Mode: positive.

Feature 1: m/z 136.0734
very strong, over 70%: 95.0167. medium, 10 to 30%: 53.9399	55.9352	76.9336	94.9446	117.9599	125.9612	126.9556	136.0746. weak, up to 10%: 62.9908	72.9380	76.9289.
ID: Likely inorganic or metal-containing ion. This scan alone may not settle the call. (p = 0.78). It comes off at 54 s.

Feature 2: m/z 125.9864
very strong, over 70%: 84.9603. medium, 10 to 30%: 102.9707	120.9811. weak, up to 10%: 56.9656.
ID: Likely calcium adduct ion: CaC3H4NO2+. (p = 0.65). It comes off at 141 s.

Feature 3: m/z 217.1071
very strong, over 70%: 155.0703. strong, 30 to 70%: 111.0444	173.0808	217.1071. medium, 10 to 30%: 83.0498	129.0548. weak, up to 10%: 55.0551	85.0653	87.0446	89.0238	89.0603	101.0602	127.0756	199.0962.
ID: [M+H]+ of C10H16O5; best candidate, uncertain: Lactone G (AA-DEG), O=C1CCCCC(=O)OCCOCCO1. (p = 0.62). It comes off at 164 s.
Peak assignments: m/z 217.1071 precursor; m/z 173.0808 C8H13O4+ (C2H4O lost); m/z 155.0703 C8H11O3+ (C2H6O2 lost); m/z 129.0548 C6H9O3+ (C4H8O2 lost); m/z 127.0756 C7H11O2+ (C3H6O3 lost); m/z 111.0444 C6H7O2+; m/z 101.0602 C5H9O2+; m/z 89.0603 C4H9O2+; m/z 89.0238 C3H5O3+; m/z 87.0446 C4H7O2+; m/z 85.0653 C5H9O+; m/z 83.0498 C5H7O+; m/z 55.0551 C4H7+
Possible structures for C10H16O5 [M+H]+ (probability): Lactone G (AA-DEG), O=C1CCCCC(=O)OCCOCCO1, p=0.62; other, p=0.38

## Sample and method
Source: Homo sapiens
Mass spectrometer: Q Exactive
Method: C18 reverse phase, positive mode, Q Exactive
Clinical group: Alzheimer's disease or chronic illness
Extract: methanol-water (4:1)
Material: cerebrospinal fluid
Title: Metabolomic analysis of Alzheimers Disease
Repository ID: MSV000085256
